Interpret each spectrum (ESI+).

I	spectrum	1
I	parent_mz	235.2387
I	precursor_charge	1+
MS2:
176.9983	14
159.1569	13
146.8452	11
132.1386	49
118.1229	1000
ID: Best ion formula, uncertain: C12H31N2O2+. Retention 31.0 min.
Fragment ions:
118.1229 = C6H16NO+ loss of C6H15NO
132.1386 = C7H18NO+ loss of C5H13NO

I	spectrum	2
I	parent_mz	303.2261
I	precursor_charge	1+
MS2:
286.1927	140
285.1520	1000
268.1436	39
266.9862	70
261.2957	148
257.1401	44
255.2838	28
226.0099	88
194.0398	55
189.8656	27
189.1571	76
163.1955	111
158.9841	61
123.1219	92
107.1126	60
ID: Best ion formula, uncertain: C13H32N2NaO4+. Another ion of the same compound would help confirm this. Much of the strong signal is not assigned to this ion. Retention 31.1 min.

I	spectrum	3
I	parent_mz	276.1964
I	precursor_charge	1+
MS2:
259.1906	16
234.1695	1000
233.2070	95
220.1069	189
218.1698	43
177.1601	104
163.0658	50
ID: The ion is C17H26NO2+. A better scan would help confirm this. Much of the strong signal is not assigned to this ion. Retention 31.1 min.

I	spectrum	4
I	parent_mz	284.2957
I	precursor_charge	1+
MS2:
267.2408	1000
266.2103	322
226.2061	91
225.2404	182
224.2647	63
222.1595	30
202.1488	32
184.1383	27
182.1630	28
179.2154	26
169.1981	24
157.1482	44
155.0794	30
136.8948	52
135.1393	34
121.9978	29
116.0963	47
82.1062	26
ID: Best ion formula, uncertain: C18H38NO+. Much of the strong signal is not assigned to this ion. Retention 31.2 min.

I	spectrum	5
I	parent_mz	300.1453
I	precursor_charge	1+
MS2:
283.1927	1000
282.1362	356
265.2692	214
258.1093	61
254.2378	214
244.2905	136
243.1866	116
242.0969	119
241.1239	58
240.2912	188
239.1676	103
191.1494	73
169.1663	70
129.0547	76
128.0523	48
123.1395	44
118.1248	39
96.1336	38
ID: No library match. No formula scored well. Losses from the precursor: H2O to 282.1362. Fragments with one fitting formula: 129.0547 C6H9O3+. Retention 31.2 min.

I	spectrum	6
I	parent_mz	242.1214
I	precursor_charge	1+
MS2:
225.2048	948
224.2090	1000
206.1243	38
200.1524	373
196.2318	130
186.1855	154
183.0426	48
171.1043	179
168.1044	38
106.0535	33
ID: Best ion formula, uncertain: C12H20NO2S+. A better scan would help confirm this. Much of the strong signal is not assigned to this ion. Retention 31.2 min.

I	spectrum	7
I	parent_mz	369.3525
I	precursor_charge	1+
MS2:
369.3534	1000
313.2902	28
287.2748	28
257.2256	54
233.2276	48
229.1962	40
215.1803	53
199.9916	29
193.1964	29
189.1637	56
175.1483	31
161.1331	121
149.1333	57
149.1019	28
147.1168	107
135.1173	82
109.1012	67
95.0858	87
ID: [M+H-H2O]+ of C27H46O; probably Cholesterol, CC(C)CCCC(C)C1CCC2C3CC=C4CC(O)CCC4(C)C3CCC12C or a near isomer. Likely class: Steroids and steroid derivatives. Retention 31.2 min.
Structure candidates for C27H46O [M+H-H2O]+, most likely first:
Cholesterol, CC(C)CCCC(C)C1CCC2C3CC=C4CC(O)CCC4(C)C3CCC12C (0.41)
CC(C)CCCCCC1CCC2C3CC=C4CC(O)CCC4(C)C3CCC12C (0.09)
CCCCCCC(C)C1CCC2C3CC=C4CC(O)CCC4(C)C3CCC12C (0.08)
CC(C)CCCC(C)C1CC2C3CC=C4CC(O)CCC4(C)C3CCC2(C)C1 (0.08)
CC(CCC(C)(C)C)C1CCC2C3CC=C4CC(O)CCC4(C)C3CCC12C (0.04)
not listed (0.30)
Fragment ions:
95.0858 = C7H11+
109.1012 = C8H13+
135.1173 = C10H15+
147.1168 = C11H15+
149.1333 = C11H17+
161.1331 = C12H17+
175.1483 = C13H19+ loss of C14H26
189.1637 = C14H21+ loss of C13H24
193.1964 = C14H25+ loss of C13H20
215.1803 = C16H23+ loss of C11H22
229.1962 = C17H25+ loss of C10H20
233.2276 = C17H29+ loss of C10H16
287.2748 = C21H35+ loss of C6H10
313.2902 = C23H37+ loss of C4H8
369.3534 = precursor

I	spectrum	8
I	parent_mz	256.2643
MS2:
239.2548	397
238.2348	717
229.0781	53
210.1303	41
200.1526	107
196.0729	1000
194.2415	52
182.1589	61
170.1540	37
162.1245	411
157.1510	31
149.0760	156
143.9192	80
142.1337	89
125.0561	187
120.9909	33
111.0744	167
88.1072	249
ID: Best ion formula, uncertain: C16H34NO+. A better scan would help confirm this. Much of the strong signal is not assigned to this ion. Retention 31.3 min.

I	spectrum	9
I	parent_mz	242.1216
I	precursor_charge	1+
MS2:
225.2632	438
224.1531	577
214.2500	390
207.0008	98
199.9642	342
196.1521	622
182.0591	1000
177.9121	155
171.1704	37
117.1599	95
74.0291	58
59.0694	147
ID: Best ion formula, uncertain: C12H20NO2S+. A better scan would help confirm this. Much of the strong signal is not assigned to this ion. Retention 31.4 min.

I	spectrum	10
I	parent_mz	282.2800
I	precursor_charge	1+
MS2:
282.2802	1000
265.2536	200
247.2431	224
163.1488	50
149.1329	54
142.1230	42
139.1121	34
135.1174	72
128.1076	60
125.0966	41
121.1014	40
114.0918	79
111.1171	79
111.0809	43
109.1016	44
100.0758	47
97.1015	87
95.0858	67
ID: A weak lead: FA 18:1 amide, C18H35NO, [M+H]+. Retention 31.5 min.
Fragment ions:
95.0858 = C7H11+ loss of C11H25NO
97.1015 = C7H13+ loss of C11H23NO
100.0758 = C5H10NO+ loss of C13H26
109.1016 = C8H13+ loss of C10H23NO
111.0809 = C7H11O+ loss of C11H25N
111.1171 = C8H15+ loss of C10H21NO
114.0918 = C6H12NO+ loss of C12H24
121.1014 = C9H13+ loss of C9H23NO
125.0966 = C8H13O+ loss of C10H23N
128.1076 = C7H14NO+ loss of C11H22
135.1174 = C10H15+ loss of C8H21NO
139.1121 = C9H15O+ loss of C9H21N
142.1230 = C8H16NO+ loss of C10H20
149.1329 = C11H17+ loss of C7H19NO
247.2431 = C18H31+ loss of H2O + NH3
265.2536 = C18H33O+ loss of NH3
282.2802 = precursor

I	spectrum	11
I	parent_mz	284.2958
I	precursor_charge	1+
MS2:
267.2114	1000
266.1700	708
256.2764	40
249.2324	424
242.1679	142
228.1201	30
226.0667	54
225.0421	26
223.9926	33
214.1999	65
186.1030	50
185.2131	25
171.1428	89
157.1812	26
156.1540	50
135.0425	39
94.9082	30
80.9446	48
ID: Best ion formula, uncertain: C18H38NO+. A better scan would help confirm this. Much of the strong signal is not assigned to this ion. Retention 31.6 min.

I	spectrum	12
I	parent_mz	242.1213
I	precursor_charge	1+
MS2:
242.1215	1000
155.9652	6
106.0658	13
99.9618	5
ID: Likely formula C12H19NO2S ([M+H]+, ion C12H20NO2S+). A better scan would help confirm this. Retention 31.6 min.
Fragment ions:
99.9618 = C3O2S+•
106.0658 = C7H8N+ loss of C5H12O2S
242.1215 = precursor

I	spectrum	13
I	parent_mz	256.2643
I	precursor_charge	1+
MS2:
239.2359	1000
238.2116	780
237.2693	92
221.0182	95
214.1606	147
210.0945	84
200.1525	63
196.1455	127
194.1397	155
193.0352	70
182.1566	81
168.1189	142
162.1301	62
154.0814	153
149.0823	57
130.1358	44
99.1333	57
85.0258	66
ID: Best ion formula, uncertain: C16H34NO+. A better scan would help confirm this. Much of the strong signal is not assigned to this ion. Retention 31.7 min.

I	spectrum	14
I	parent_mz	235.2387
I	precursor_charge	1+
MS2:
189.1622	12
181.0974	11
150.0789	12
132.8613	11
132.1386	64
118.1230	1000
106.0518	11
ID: The ion is C12H31N2O2+. A better scan would help confirm this. Retention 31.7 min.
Fragment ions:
118.1230 = C6H16NO+ loss of C6H15NO
132.1386 = C7H18NO+ loss of C5H13NO

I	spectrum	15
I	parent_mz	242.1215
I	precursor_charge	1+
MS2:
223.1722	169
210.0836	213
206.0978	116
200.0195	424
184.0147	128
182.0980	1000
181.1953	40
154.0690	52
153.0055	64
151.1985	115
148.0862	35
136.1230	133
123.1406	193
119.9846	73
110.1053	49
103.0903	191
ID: Best ion formula, uncertain: C12H20NO2S+. A better scan would help confirm this. Much of the strong signal is not assigned to this ion. Retention 31.8 min.

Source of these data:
Organism: Homo sapiens
MS platform: LTQ Orbitrap Velos
Strain: HEK293T-ACE2
Material: cells
Treatment: SARS-CoV-2 infection (USA-WA1/2020)
Project: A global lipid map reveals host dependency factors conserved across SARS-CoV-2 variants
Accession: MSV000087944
